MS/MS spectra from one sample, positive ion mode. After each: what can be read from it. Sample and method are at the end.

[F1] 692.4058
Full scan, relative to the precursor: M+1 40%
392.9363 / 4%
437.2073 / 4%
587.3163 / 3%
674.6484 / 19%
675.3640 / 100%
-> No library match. Formula candidates: C43H54N3O5+ 0.11. tR 43.0 min. Collision energy 35.

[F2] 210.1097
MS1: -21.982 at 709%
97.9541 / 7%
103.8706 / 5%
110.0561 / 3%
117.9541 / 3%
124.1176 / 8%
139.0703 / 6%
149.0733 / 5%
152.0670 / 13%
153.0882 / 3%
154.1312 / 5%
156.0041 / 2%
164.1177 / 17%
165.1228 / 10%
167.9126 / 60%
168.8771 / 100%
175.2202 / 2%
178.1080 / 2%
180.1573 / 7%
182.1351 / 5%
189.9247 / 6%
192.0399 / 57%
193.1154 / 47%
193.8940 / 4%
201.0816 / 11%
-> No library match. Formula: undetermined. tR 43.1 min. Collision energy 35.

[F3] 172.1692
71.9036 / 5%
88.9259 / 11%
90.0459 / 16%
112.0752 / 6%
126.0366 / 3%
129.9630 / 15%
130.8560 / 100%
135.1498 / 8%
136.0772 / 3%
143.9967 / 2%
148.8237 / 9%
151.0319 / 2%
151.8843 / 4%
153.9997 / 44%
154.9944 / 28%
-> Tentative composition C10H22NO+. Some main peaks are unassigned, so the spectrum may be mixed. tR 43.1 min. Collision energy 35.

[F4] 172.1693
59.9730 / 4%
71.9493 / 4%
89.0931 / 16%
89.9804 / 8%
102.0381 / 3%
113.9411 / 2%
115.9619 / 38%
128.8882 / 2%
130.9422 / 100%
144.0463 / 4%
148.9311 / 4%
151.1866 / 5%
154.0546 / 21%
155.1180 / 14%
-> Tentative composition C10H22NO+. Some main peaks are unassigned, so the spectrum may be mixed. The spectrum may be mixed. tR 44.0 min. Collision energy 35.

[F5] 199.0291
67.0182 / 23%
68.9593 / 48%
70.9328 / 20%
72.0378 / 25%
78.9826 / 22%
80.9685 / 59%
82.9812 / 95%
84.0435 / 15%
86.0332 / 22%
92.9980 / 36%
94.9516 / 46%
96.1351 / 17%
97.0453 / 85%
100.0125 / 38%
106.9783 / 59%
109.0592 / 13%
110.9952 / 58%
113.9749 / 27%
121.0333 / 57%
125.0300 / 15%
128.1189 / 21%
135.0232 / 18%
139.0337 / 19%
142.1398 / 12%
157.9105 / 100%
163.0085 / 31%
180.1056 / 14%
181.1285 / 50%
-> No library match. Formula: undetermined. Mass differences fit 2 H2O to 163.0085. The spectrum may be mixed. tR 44.2 min. Collision energy 35.

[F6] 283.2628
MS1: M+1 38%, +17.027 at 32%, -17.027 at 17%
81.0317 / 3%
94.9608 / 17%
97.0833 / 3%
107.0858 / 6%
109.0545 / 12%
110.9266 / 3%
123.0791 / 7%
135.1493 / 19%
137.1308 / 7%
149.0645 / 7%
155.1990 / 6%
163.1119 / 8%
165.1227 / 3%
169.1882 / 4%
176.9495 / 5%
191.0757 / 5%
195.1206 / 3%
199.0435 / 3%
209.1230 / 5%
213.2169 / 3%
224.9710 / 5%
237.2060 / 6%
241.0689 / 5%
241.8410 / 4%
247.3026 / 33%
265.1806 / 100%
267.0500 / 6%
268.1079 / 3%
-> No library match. Formula: undetermined. tR 44.3 min. Collision energy 35.

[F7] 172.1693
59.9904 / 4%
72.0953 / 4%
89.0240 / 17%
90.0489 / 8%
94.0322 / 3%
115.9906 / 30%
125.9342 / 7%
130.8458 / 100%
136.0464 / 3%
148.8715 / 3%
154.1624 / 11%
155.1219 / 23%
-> Tentative composition C10H22NO+. Some main peaks are unassigned, so the spectrum may be mixed. tR 44.4 min. Collision energy 35.

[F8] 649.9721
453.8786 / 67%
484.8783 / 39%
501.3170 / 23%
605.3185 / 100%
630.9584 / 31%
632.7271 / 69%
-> Reads as inorganic or metal-containing ion. The spectrum may be mixed. tR 45.0 min. Collision energy 35.

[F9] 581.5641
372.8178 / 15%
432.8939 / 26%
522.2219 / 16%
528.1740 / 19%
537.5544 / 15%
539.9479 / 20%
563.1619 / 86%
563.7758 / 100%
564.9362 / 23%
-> Reads as inorganic or metal-containing ion. The spectrum may be mixed. tR 45.1 min. Collision energy 35.

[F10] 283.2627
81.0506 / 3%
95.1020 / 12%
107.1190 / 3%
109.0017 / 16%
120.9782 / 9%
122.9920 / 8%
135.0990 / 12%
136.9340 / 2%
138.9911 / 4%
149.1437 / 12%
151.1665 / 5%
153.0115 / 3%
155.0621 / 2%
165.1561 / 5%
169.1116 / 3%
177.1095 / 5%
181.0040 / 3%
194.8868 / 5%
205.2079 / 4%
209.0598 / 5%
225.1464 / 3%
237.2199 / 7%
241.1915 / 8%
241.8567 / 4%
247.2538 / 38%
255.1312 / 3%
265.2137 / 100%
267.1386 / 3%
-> Tentative composition C18H35O2+. This scan alone may not settle the call. Some main peaks are unassigned, so the spectrum may be mixed. tR 45.2 min. Collision energy 35.

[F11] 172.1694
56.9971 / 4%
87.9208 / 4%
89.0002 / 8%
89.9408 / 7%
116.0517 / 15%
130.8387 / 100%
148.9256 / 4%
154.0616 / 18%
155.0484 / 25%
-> Tentative composition C10H22NO+. This scan alone may not settle the call. Some main peaks are unassigned, so the spectrum may be mixed. tR 45.2 min. Collision energy 35.

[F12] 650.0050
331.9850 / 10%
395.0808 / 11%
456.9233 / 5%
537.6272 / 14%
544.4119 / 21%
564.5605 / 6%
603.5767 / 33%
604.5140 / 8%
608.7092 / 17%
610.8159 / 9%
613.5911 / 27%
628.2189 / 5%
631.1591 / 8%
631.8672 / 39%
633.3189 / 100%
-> Reads as inorganic or metal-containing ion. The spectrum may be mixed. tR 45.9 min. Collision energy 35.

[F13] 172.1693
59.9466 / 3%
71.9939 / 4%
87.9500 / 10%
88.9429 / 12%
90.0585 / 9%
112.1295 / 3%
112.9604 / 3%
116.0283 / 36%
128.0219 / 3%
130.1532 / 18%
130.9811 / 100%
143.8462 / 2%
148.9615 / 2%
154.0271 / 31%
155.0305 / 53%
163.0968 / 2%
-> Tentative composition C10H22NO+. Some main peaks are unassigned, so the spectrum may be mixed. The spectrum may be mixed. tR 46.0 min. Collision energy 35.

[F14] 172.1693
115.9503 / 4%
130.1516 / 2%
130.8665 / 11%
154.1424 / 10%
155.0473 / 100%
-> Tentative composition C10H22NO+. Some main peaks are unassigned, so the spectrum may be mixed. tR 46.5 min. Collision energy 35.

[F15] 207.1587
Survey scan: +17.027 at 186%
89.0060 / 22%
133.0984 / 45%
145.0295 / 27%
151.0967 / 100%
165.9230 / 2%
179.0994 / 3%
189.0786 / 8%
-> [M+H]+ of C10H22O4; a weak lead is Triethylene glycol monobutyl ether, CCCCOCCOCCOCCO or something close to it. tR 46.5 min. Collision energy 35.
Candidates for C10H22O4 [M+H]+, with the chance of each: Triethylene glycol monobutyl ether, CCCCOCCOCCOCCO (27%); 2-[2-[2-[(2-methylpropan-2-yl)oxy]ethoxy]ethoxy]ethanol, CC(C)(C)OCCOCCOCCO (5%); other (68%)
Peaks: 151.0967 = C6H15O4+

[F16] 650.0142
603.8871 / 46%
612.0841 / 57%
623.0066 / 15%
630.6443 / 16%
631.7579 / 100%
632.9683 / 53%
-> Reads as inorganic or metal-containing ion. tR 46.6 min. Collision energy 35.

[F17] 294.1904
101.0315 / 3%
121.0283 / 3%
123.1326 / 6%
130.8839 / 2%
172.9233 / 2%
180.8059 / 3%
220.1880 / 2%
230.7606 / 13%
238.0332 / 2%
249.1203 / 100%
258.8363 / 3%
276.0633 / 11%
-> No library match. Formula candidates: C13H28NO6+ 0.09. tR 46.8 min. Collision energy 35.

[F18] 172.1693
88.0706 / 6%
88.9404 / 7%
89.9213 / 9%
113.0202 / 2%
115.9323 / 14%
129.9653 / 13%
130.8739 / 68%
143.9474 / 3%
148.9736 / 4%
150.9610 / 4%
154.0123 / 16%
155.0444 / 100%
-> Tentative composition C10H22NO+. Some main peaks are unassigned, so the spectrum may be mixed. tR 47.3 min. Collision energy 35.

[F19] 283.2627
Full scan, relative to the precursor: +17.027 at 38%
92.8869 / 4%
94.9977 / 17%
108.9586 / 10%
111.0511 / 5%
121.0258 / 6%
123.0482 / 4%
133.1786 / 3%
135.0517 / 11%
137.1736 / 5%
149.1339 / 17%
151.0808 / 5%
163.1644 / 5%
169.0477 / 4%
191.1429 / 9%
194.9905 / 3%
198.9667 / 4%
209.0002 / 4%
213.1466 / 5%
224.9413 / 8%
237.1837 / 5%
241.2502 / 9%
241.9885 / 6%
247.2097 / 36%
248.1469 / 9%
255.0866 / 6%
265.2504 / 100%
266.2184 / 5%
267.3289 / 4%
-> Tentative composition C18H35O2+. tR 47.6 min. Collision energy 35.

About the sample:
Acquired on: LTQ-FT (Thermo Fisher Scientific)
Run details: blank or medium control
Data set: LC-MS analysis of parsley
